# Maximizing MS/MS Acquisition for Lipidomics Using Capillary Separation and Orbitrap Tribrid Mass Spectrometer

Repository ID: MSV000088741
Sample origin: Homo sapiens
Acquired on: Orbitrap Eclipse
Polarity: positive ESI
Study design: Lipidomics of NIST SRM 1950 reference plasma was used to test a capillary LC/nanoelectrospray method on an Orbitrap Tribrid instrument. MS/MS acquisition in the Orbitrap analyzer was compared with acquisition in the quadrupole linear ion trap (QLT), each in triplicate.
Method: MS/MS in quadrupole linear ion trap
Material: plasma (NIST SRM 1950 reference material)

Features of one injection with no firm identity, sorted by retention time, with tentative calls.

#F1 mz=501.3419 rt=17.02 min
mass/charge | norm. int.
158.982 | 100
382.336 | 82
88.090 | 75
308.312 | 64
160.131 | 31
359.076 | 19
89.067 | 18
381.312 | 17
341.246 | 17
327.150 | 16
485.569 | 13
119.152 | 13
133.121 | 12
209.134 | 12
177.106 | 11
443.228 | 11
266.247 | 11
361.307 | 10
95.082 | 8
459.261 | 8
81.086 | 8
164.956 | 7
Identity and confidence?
Composition C27H49O8+; not identified further. A better scan would help confirm this. Some main peaks are unassigned, so the spectrum may be mixed.

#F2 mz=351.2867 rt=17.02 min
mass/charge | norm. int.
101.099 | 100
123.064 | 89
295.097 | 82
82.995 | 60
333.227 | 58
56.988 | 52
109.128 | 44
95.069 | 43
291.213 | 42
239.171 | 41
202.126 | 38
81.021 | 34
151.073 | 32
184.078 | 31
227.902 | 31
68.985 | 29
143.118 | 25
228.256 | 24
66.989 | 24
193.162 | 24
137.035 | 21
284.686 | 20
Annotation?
Formula: undetermined. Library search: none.

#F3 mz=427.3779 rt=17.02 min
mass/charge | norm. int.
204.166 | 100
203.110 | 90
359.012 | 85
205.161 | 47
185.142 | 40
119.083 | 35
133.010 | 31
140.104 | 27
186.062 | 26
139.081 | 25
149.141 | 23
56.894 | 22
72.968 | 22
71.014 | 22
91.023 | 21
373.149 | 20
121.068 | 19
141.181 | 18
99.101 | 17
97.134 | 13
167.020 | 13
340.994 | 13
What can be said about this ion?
Composition C26H51O4+; not identified further. A better scan would help confirm this. Some main peaks are unassigned, so the spectrum may be mixed.

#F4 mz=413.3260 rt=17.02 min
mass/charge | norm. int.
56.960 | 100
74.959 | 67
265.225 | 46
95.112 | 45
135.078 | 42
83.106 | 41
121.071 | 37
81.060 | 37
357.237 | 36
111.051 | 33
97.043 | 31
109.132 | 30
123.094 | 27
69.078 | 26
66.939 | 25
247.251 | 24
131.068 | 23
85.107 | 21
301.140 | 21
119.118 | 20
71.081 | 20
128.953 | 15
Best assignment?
Formula: undetermined. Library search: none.

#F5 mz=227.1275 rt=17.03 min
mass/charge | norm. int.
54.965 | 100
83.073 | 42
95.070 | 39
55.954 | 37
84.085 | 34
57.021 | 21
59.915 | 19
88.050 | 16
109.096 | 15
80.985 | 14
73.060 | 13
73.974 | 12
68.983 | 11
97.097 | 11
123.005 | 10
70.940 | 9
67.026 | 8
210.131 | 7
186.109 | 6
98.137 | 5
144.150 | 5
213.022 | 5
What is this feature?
Composition C12H19O4+; not identified further. A better scan would help confirm this. Some main peaks are unassigned, so the spectrum may be mixed.

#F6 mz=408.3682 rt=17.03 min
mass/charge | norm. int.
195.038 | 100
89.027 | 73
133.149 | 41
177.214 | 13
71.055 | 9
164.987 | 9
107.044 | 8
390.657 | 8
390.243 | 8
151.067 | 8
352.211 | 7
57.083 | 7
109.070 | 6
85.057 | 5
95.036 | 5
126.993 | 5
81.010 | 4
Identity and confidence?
Composition C22H50NO5+; not identified further. A better scan would help confirm this. Some main peaks are unassigned, so the spectrum may be mixed.

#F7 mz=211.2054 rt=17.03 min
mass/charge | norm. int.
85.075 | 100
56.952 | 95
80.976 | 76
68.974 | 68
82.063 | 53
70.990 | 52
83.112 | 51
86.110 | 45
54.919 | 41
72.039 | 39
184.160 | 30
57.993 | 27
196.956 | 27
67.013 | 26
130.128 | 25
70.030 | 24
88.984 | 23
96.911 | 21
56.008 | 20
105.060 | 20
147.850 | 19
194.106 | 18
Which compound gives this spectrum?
Composition C14H27O+; not identified further. A better scan would help confirm this. Some main peaks are unassigned, so the spectrum may be mixed.

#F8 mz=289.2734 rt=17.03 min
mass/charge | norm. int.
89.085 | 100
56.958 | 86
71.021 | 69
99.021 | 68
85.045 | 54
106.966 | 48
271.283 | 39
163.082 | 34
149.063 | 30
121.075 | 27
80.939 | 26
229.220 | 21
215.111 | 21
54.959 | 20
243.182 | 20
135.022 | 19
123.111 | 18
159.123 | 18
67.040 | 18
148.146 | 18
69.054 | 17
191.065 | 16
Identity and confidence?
Formula: undetermined. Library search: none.

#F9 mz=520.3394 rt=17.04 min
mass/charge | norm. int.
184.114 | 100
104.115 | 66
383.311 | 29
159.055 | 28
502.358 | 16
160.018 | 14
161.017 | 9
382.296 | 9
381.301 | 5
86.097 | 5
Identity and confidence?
Ion formula probably C26H51NO7P+. A better scan would help confirm this. Some main peaks are unassigned, so the spectrum may be mixed.

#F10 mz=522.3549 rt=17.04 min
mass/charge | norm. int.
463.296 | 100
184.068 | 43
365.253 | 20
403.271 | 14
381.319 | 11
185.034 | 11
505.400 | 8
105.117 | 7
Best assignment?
Ion formula probably C26H53NO7P+. Some main peaks are unassigned, so the spectrum may be mixed.

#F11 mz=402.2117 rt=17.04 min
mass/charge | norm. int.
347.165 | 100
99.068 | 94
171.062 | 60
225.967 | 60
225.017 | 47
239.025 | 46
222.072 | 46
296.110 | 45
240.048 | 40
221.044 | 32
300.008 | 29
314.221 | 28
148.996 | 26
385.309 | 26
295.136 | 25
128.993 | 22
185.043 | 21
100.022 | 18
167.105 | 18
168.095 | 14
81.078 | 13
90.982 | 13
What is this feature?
Reads as siloxane background ion. A better scan would help confirm this. Estimated probability 0.93.

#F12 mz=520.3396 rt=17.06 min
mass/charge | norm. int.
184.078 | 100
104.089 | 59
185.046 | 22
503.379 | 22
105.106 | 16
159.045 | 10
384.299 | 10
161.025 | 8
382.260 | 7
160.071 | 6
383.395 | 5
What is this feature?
Ion formula probably C26H51NO7P+. Some main peaks are unassigned, so the spectrum may be mixed.

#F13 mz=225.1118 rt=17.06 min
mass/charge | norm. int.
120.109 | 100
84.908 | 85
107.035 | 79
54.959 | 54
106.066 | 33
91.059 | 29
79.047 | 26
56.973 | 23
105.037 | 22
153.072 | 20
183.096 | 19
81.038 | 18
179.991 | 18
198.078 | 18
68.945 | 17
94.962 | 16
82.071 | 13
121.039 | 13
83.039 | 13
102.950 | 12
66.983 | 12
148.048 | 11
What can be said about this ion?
Composition C12H17O4+; not identified further. A better scan would help confirm this. Some main peaks are unassigned, so the spectrum may be mixed.

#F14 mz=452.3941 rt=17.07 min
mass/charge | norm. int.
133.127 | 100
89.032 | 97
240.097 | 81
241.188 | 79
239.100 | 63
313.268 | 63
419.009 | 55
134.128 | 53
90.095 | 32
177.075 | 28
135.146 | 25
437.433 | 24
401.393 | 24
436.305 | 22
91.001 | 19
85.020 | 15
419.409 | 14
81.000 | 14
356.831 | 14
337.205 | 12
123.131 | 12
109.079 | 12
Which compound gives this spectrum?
Composition C24H54NO6+; not identified further. A better scan would help confirm this. Some main peaks are unassigned, so the spectrum may be mixed.

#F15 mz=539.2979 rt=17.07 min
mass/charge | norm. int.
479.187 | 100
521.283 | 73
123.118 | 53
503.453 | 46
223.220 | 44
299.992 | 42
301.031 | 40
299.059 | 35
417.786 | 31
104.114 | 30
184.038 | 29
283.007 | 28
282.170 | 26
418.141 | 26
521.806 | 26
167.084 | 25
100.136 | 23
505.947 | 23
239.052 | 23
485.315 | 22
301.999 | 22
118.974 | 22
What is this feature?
Ion formula probably C30H44NaO7+.
